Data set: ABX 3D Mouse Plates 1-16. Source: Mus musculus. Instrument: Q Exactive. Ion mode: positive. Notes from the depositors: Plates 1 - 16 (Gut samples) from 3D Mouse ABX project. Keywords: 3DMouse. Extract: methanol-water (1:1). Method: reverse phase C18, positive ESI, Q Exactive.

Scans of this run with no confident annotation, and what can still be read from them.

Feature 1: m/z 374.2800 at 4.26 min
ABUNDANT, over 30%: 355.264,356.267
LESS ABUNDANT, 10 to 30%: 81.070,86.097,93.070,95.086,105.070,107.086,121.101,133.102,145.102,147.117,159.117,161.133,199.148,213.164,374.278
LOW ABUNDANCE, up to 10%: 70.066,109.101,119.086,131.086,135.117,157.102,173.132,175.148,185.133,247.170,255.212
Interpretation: Small ions: 173.132 C13H17+, 161.133 C12H17+, 159.117 C12H15+, 147.117 C11H15+, 145.102 C11H13+, 135.117 C10H15+, 133.102 C10H13+, 121.101 C9H13+, 119.086 C9H11+, 109.101 C8H13+, 107.086 C8H11+, 105.070 C8H9+, 95.086 C7H11+, 93.070 C7H9+, 86.097 C5H12N+, 81.070 C6H9+, 70.066 C4H8N+. Formula: undetermined. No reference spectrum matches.

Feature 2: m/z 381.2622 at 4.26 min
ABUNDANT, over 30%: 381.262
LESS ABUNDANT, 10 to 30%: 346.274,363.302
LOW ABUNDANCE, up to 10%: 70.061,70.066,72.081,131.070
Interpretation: Small ions: 72.081 C4H10N+, 70.066 C4H8N+. Possible markers: 70.066 (proline immonium). Formula: undetermined. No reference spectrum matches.

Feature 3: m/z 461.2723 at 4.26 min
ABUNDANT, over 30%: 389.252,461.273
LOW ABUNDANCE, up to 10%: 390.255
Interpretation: C21H42NaO9+; most likely C21H42O9 as [M+Na]+. No structure assigned. A better scan would help confirm this. Confidence 0.91.
Possible structures for C21H42O9 [M+Na]+ (probability): 0.35 CCCCCCOCCOCCOCCOCCOCCOCCOCCC(=O)O | 0.15 CC(O)COC(C)COC(C)COC(C)COC(C)COC(C)COCCC(=O)O | 0.50 not listed
Peak assignments: m/z 461.273 C21H42NaO9+ (precursor) | m/z 389.252 C18H38NaO7+ (loss of C3H4O2)

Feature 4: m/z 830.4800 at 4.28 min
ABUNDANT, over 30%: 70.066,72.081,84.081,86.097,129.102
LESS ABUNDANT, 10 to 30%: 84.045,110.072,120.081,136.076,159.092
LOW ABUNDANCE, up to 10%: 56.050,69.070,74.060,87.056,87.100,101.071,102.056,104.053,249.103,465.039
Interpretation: Small ions: 159.092 C10H11N2+, 136.076 C8H10NO+, 129.102 C6H13N2O+, 120.081 C8H10N+, 101.071 C4H9N2O+, 86.097 C5H12N+, 84.081 C5H10N+, 84.045 C4H6NO+, 74.060 C3H8NO+, 72.081 C4H10N+, 70.066 C4H8N+, 56.050 C3H6N+. Possible markers: 136.076 (tyrosine immonium), 120.081 (phenylalanine immonium), 86.097 (leucine or isoleucine immonium). Formula: undetermined. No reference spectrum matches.

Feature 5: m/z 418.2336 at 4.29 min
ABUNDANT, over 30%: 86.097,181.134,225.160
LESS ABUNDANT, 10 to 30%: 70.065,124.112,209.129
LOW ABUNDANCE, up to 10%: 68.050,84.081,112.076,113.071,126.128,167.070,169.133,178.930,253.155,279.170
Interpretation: Tentative formulas, best first: C22H32N3O5+ 0.78. The first would be C22H31N3O5 as [M+H]+. If C22H32N3O5+: peaks explained: 279.170 C15H23N2O3+, 253.155 C13H21N2O3+, 225.160 C12H21N2O2+, 209.129 C11H17N2O2+, 181.134 C10H17N2O+, 169.133 C9H17N2O+, 167.070 C9H11O3+, 126.128 C8H16N+, 124.112 C8H14N+, 113.071 C5H9N2O+, 112.076 C6H10NO+, 86.097 C5H12N+, 84.081 C5H10N+, 70.065 C4H8N+, 68.050 C4H6N+. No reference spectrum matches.

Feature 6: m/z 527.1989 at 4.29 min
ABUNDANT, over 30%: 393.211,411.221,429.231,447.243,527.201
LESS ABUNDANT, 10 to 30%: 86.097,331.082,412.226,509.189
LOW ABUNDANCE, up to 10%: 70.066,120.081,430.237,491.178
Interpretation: Precursor loses H2O to 509.189, SO3 to 447.243. Small ions: 86.097 C5H12N+, 70.066 C4H8N+. Possible markers: 86.097 (leucine or isoleucine immonium). Tentative formulas, best first: C23H35N4O6S2+ 0.22. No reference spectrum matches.

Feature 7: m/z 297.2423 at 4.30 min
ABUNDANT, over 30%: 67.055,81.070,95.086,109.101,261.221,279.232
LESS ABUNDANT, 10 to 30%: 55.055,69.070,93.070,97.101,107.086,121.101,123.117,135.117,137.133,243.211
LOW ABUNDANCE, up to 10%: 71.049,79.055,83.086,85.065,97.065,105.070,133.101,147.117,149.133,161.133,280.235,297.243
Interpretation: Tentatively the lipid FA 18:1;O2 (C18H34O4, [M+H-H2O]+). Confidence 0.55.
Peak assignments: m/z 297.243 C18H33O3+ (precursor) | m/z 279.232 C18H31O2+ (loss of H2O) | m/z 261.221 C18H29O+ (loss of 2 H2O) | m/z 243.211 C18H27+ (loss of 3 H2O) | m/z 161.133 C12H17+ (loss of C6H16O3) | m/z 149.133 C11H17+ (loss of C7H16O3) | m/z 147.117 C11H15+ (loss of C7H18O3) | m/z 137.133 C10H17+ (loss of C8H16O3) | m/z 135.117 C10H15+ (loss of C8H18O3) | m/z 133.101 C10H13+ (loss of C8H20O3) | m/z 123.117 C9H15+ (loss of C9H18O3) | m/z 121.101 C9H13+ (loss of C9H20O3) | m/z 109.101 C8H13+ (loss of C10H20O3) | m/z 107.086 C8H11+ (loss of C10H22O3) | m/z 105.070 C8H9+ (loss of C10H24O3) | m/z 97.101 C7H13+ | m/z 97.065 C6H9O+ | m/z 95.086 C7H11+ | m/z 93.070 C7H9+ | m/z 85.065 C5H9O+ | m/z 83.086 C6H11+ | m/z 81.070 C6H9+ | m/z 79.055 C6H7+ | m/z 71.049 C4H7O+ | m/z 69.070 C5H9+ | m/z 67.055 C5H7+ | m/z 55.055 C4H7+

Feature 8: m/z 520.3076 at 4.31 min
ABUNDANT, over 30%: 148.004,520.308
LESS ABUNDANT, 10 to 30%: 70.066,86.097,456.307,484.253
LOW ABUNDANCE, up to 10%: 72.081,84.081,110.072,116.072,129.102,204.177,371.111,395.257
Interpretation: C27H47NNaO5S+; most likely C27H47NO5S as [M+Na]+. No structure assigned. Confidence 0.79.
Possible structures for C27H47NO5S [M+Na]+ (probability): 0.08 CC1CCC2(C)C(C1)CC(O)C1C2CCC2(C)C(C(C)CCC(=O)NCCS(=O)(=O)O)CCC12 | 0.07 CC(CCC(=O)NCCS(=O)(=O)O)C1CCC2C1(C)CCC1C3(C)CCCCC3CC(O)C12C | 0.07 COC1CCC2(C)C(CCC3C2CCC2(C)C(C(C)CCC(=O)NCCS(=O)(=O)O)CCC32)C1 (in silico) | 0.04 CC(CCCC(=O)NCCS(=O)(=O)O)C1CCC2C3CCC4CC(O)CCC4(C)C3CCC12C (in silico) | 0.04 CC(CC(C)C1CCC2C3CCC4CC(O)CCC4(C)C3CCC12C)C(=O)NCCS(=O)(=O)O | 0.70 not listed
Peak assignments: m/z 520.308 C27H47NNaO5S+ (precursor) | m/z 456.307 C26H43NNaO4+ (loss of CH4OS) | m/z 148.004 C2H7NNaO3S+ | m/z 86.097 C5H12N+ | m/z 84.081 C5H10N+ | m/z 72.081 C4H10N+ | m/z 70.066 C4H8N+

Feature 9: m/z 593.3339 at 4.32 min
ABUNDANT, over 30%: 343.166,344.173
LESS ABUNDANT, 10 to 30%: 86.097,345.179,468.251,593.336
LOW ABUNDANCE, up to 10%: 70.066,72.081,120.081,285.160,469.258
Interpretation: C33H45N4O6+; most likely C33H44N4O6 as [M+H]+. No structure assigned. Likely class: Tetrapyrroles and derivatives. Confidence 0.74.
Possible structures for C33H44N4O6 [M+H]+ (probability): 0.16 CCC1=C(C)C(Cc2[nH]c(C=C3N=C(CC4NC(=O)C(C)C4CC)C(C)=C3CCC(=O)O)c(CCC(=O)O)c2C)NC1=O (in silico) | 0.84 not listed
Peak assignments: m/z 593.336 C33H45N4O6+ (precursor) | m/z 469.258 C28H37O6+ (loss of C5H8N4) | m/z 344.173 C19H24N2O4+• | m/z 343.166 C19H23N2O4+ | m/z 285.160 C17H21N2O2+ | m/z 120.081 C8H10N+ | m/z 86.097 C5H12N+ | m/z 72.081 C4H10N+ | m/z 70.066 C4H8N+

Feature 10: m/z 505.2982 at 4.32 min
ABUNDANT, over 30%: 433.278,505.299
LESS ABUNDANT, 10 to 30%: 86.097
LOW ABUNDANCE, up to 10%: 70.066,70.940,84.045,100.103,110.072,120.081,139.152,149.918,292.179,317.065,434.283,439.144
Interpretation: Small ions: 120.081 C8H10N+, 86.097 C5H12N+, 70.066 C4H8N+. Possible markers: 86.097 (leucine or isoleucine immonium). Formula: undetermined. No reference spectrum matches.

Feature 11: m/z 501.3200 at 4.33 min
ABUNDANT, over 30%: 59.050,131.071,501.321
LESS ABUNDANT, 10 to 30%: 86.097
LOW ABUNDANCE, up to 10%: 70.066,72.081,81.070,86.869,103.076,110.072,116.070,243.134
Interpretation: Small ions: 131.071 C6H11O3+, 116.070 C5H10NO2+, 103.076 C5H11O2+, 86.097 C5H12N+, 81.070 C6H9+, 72.081 C4H10N+, 70.066 C4H8N+, 59.050 C3H7O+. Possible markers: 86.097 (leucine or isoleucine immonium). Formula: undetermined. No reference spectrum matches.

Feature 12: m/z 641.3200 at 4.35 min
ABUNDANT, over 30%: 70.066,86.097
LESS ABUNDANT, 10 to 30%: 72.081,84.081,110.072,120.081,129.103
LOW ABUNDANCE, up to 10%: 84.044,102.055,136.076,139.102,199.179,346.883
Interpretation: Small ions: 136.076 C8H10NO+, 129.103 C6H13N2O+, 120.081 C8H10N+, 102.055 C4H8NO2+, 86.097 C5H12N+, 84.081 C5H10N+, 84.044 C4H6NO+, 72.081 C4H10N+, 70.066 C4H8N+. Possible markers: 120.081 (phenylalanine immonium), 86.097 (leucine or isoleucine immonium), 84.081 (lysine or pipecolate immonium). Formula: undetermined. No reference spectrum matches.

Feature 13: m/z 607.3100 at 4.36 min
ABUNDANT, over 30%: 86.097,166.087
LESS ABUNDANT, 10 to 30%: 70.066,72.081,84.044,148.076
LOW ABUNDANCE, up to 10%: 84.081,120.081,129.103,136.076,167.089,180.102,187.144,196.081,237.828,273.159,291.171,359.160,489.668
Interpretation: C33H43N4O7+; most likely C33H42N4O7 as [M+H]+. No structure assigned. A better scan would help confirm this. Confidence 0.74.
Peak assignments: m/z 359.160 C19H23N2O5+ | m/z 291.171 C16H23N2O3+ | m/z 187.144 C9H19N2O2+ | m/z 180.102 C10H14NO2+ | m/z 166.087 C9H12NO2+ | m/z 148.076 C9H10NO+ | m/z 136.076 C8H10NO+ | m/z 129.103 C6H13N2O+ | m/z 120.081 C8H10N+ | m/z 86.097 C5H12N+ | m/z 84.081 C5H10N+ | m/z 84.044 C4H6NO+ | m/z 72.081 C4H10N+ | m/z 70.066 C4H8N+

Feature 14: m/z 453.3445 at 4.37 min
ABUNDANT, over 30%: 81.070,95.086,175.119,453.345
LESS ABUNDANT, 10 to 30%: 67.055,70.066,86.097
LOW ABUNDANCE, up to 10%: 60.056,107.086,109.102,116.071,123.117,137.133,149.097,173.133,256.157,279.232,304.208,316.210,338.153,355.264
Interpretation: Small ions: 137.133 C10H17+, 123.117 C9H15+, 116.071 C5H10NO2+, 109.102 C8H13+, 95.086 C7H11+, 86.097 C5H12N+, 81.070 C6H9+, 70.066 C4H8N+, 67.055 C5H7+. Possible markers: 86.097 (leucine or isoleucine immonium). Tentative formulas, best first: C24H45N4O4+ 0.10. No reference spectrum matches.

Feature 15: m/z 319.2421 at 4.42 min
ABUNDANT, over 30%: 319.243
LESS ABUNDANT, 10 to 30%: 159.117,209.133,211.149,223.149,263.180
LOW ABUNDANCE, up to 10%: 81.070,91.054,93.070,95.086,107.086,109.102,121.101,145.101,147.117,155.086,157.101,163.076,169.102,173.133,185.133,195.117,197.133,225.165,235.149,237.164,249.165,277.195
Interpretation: Tentative composition C24H31+. Confidence 0.77.
Peak assignments: m/z 319.243 C24H31+ (precursor) | m/z 277.195 C21H25+ (loss of C3H6) | m/z 263.180 C20H23+ (loss of C4H8) | m/z 249.165 C19H21+ (loss of C5H10) | m/z 237.164 C18H21+ (loss of C6H10) | m/z 235.149 C18H19+ (loss of C6H12) | m/z 225.165 C17H21+ (loss of C7H10) | m/z 223.149 C17H19+ (loss of C7H12) | m/z 211.149 C16H19+ (loss of C8H12) | m/z 209.133 C16H17+ (loss of C8H14) | m/z 197.133 C15H17+ (loss of C9H14) | m/z 195.117 C15H15+ (loss of C9H16) | m/z 185.133 C14H17+ (loss of C10H14) | m/z 173.133 C13H17+ (loss of C11H14) | m/z 169.102 C13H13+ (loss of C11H18) | m/z 159.117 C12H15+ (loss of C12H16) | m/z 157.101 C12H13+ (loss of C12H18) | m/z 155.086 C12H11+ (loss of C12H20) | m/z 147.117 C11H15+ (loss of C13H16) | m/z 145.101 C11H13+ (loss of C13H18) | m/z 121.101 C9H13+ (loss of C15H18) | m/z 109.102 C8H13+ | m/z 107.086 C8H11+ | m/z 95.086 C7H11+ | m/z 93.070 C7H9+ | m/z 91.054 C7H7+ | m/z 81.070 C6H9+

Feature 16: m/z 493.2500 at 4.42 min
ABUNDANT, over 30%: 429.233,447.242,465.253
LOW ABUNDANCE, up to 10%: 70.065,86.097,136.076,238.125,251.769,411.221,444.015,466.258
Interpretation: Small ions: 136.076 C8H10NO+, 86.097 C5H12N+. Tentative formulas, best first: C32H33N2O3+ 0.49. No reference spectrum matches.

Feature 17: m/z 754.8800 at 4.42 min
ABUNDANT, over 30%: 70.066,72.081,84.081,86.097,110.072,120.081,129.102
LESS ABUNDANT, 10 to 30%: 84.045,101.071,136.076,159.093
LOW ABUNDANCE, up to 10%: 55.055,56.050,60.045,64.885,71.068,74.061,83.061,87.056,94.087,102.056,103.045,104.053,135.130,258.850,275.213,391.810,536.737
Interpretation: Small ions: 136.076 C8H10NO+, 129.102 C6H13N2O+, 120.081 C8H10N+, 102.056 C4H8NO2+, 101.071 C4H9N2O+, 87.056 C3H7N2O+, 86.097 C5H12N+, 84.081 C5H10N+, 84.045 C4H6NO+, 74.061 C3H8NO+, 72.081 C4H10N+, 70.066 C4H8N+, 55.055 C4H7+. Possible markers: 136.076 (tyrosine immonium), 120.081 (phenylalanine immonium), 86.097 (leucine or isoleucine immonium). Formula: undetermined. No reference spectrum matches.

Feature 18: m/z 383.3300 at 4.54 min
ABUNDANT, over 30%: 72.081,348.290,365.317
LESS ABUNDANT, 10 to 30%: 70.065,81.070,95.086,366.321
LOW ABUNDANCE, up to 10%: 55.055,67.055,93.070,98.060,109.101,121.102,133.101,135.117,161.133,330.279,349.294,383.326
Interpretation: Small ions: 133.101 C10H13+, 121.102 C9H13+, 109.101 C8H13+, 95.086 C7H11+, 81.070 C6H9+, 72.081 C4H10N+, 70.065 C4H8N+, 67.055 C5H7+, 55.055 C4H7+. Possible markers: 70.065 (proline immonium). Formula: undetermined. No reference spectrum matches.

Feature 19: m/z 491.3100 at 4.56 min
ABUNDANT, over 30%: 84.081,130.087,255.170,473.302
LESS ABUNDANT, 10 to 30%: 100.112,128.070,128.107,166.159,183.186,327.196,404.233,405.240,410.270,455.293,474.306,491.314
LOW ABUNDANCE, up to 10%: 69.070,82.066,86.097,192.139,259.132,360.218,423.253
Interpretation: Tentative composition C27H43N2O6+. Confidence 0.77.
Peak assignments: m/z 491.314 C27H43N2O6+ (precursor) | m/z 473.302 C27H41N2O5+ (loss of H2O) | m/z 455.293 C27H39N2O4+ (loss of 2 H2O) | m/z 410.270 C26H36NO3+ (loss of CH7NO3) | m/z 405.240 C22H33N2O5+ (loss of C5H10O) | m/z 404.233 C22H32N2O5+• | m/z 360.218 C21H30NO4+ (loss of C6H13NO2) | m/z 327.196 C21H27O3+ (loss of C6H16N2O3) | m/z 255.170 C13H23N2O3+ | m/z 192.139 C12H18NO+ | m/z 183.186 C11H23N2+ | m/z 166.159 C11H20N+ | m/z 130.087 C6H12NO2+ | m/z 128.107 C7H14NO+ | m/z 128.070 C6H10NO2+ | m/z 100.112 C6H14N+ | m/z 86.097 C5H12N+ | m/z 84.081 C5H10N+ | m/z 82.066 C5H8N+ | m/z 69.070 C5H9+
